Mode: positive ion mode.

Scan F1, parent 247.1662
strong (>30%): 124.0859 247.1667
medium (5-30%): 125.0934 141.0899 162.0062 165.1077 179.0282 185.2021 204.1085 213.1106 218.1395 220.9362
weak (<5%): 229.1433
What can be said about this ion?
The ion is C12H19N6+. A better scan would help confirm this. Estimated probability 0.96. Eluted at 525 s.
Fragment ions: 247.1667 C12H19N6+ precursor; 218.1395 C11H16N5+ (loss of CH3N); 124.0859 C6H10N3+ (loss of C6H9N3)

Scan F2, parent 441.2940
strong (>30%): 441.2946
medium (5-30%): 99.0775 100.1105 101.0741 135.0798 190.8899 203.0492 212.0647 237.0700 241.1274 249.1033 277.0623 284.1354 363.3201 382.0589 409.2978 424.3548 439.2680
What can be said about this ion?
Tentative composition C26H42NaO4+. Another ion of the same compound would help confirm this. Some main peaks are unassigned, so the spectrum may be mixed. Eluted at 529 s.

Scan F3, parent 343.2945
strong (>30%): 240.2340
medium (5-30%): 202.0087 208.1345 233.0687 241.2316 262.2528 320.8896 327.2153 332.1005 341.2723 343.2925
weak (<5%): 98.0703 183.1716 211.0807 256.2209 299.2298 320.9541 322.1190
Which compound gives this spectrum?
The ion is C19H39N2O3+. A better scan would help confirm this. Eluted at 531 s.

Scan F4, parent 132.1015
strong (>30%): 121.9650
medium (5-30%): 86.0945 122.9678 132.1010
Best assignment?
Tentative composition C6H14NO2+. A better scan would help confirm this. Some main peaks are unassigned, so the spectrum may be mixed. Eluted at 542 s.

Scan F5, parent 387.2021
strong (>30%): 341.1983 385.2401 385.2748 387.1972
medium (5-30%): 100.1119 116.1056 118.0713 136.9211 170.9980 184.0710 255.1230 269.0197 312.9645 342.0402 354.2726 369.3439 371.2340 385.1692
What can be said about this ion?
Neutral losses: CH2O2 to 341.1983. Small ions: 100.1119 C6H14N+. Eluted at 543 s.

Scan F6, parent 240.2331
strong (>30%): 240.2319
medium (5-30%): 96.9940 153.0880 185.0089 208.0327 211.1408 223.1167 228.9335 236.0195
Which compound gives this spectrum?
Tentative composition C15H30NO+. A better scan would help confirm this. Eluted at 544 s.

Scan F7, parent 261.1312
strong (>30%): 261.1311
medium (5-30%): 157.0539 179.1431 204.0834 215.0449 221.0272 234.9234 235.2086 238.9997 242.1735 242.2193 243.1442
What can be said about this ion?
Tentative composition C12H21O6+. A better scan would help confirm this. Eluted at 545 s.

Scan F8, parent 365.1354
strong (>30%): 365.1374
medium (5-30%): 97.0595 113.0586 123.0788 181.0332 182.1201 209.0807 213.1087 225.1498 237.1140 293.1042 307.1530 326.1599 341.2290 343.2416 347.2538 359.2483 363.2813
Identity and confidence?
Tentative composition C20H22NaO5+. A better scan would help confirm this. Eluted at 549 s.

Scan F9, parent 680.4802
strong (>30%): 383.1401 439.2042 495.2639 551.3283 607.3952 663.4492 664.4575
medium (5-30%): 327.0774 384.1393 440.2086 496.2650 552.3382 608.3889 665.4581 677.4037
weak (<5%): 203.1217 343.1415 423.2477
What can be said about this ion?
[M+NH4]+ of C42H63O4P, probably Tris(2,4-di-tert-butylphenyl)phosphate, CC(C)(C)c1ccc(OP(=O)(Oc2ccc(C(C)(C)C)cc2C(C)(C)C)Oc2ccc(C(C)(C)C)cc2C(C)(C)C)c(C(C)(C)C)c1. Likely class: Organic phosphoric acids and derivatives. Estimated probability 0.76. Eluted at 552 s.
Structure candidates for C42H63O4P [M+NH4]+, most likely first: Tris(2,4-di-tert-butylphenyl)phosphate, CC(C)(C)c1ccc(OP(=O)(Oc2ccc(C(C)(C)C)cc2C(C)(C)C)Oc2ccc(C(C)(C)C)cc2C(C)(C)C)c(C(C)(C)C)c1 0.76; none of these 0.24
Fragment ions: 663.4492 C42H64O4P+ (loss of NH3); 608.3889 C37H55NO4P+ (loss of C5H12); 551.3283 C34H48O4P+ (loss of C8H19N); 495.2639 C30H40O4P+ (loss of C12H27N); 439.2042 C26H32O4P+; 383.1401 C22H24O4P+

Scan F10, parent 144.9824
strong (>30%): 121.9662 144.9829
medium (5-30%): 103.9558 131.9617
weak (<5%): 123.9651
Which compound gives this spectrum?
Tentative composition C5H2N2NaS+. A better scan would help confirm this. Some main peaks are unassigned, so the spectrum may be mixed. Eluted at 566 s.

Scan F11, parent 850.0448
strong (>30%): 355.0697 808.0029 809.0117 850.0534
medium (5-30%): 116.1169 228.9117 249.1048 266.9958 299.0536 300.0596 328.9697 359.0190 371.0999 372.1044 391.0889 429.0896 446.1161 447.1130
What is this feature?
Neutral losses: C3H6 to 808.0029. Small ions: 116.1169 C5H14N3+. Eluted at 578 s.

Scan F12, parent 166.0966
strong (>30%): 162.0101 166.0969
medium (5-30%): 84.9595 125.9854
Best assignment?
Tentative composition C8H12N3O+. A better scan would help confirm this. Eluted at 585 s.

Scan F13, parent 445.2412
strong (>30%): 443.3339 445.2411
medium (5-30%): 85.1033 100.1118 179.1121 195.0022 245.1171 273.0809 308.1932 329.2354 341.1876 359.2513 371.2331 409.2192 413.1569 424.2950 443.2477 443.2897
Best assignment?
Neutral losses: 2 H2O to 409.2192. Small ions: 100.1118 C6H14N+. Eluted at 591 s.

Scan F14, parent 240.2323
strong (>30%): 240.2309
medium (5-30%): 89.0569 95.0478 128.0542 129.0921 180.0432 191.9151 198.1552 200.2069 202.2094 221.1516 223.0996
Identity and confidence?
Tentative composition C15H30NO+. A better scan would help confirm this. Eluted at 592 s.

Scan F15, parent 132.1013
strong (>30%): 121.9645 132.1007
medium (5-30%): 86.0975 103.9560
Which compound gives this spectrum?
Ion C6H14NO2+, likely [M+H]+ of C6H13NO2; structure open. Eluted at 592 s.

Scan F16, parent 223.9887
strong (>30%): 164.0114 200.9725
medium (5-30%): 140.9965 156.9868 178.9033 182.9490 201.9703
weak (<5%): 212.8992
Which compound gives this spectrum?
Likely inorganic or metal-containing ion. A better scan would help confirm this. Estimated probability 0.65. Eluted at 596 s.

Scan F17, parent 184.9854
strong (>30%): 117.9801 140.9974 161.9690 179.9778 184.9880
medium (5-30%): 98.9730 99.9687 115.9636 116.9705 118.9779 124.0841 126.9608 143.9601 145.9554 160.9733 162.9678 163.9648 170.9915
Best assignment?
Likely inorganic or metal-containing ion. Estimated probability 0.80. Eluted at 599 s.

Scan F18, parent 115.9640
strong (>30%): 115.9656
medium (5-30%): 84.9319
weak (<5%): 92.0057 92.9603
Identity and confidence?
Likely inorganic or metal-containing ion. A better scan would help confirm this. Estimated probability 0.72. Eluted at 599 s.

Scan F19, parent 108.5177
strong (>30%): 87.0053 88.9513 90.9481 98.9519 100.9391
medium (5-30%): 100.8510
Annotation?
Likely inorganic or metal-containing ion. Estimated probability 0.80. Eluted at 600 s.

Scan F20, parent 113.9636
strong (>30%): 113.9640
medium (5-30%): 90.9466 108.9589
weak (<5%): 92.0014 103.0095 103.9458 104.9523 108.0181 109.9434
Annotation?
Likely inorganic or metal-containing ion. Estimated probability 0.80. Eluted at 600 s.

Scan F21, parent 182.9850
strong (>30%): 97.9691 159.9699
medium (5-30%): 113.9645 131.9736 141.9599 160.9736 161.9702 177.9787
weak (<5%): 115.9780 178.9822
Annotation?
Likely inorganic or metal-containing ion. Estimated probability 0.80. Eluted at 600 s.

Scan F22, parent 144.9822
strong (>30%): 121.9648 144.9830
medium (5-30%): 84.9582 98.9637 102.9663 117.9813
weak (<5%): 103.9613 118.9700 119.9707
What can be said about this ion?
Likely inorganic or metal-containing ion. Estimated probability 0.80. Eluted at 600 s.

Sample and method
Acquired on: maXis
Sample: run type: blank
Study: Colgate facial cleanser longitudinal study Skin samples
Keywords: Facial cleanser, skin, temporal
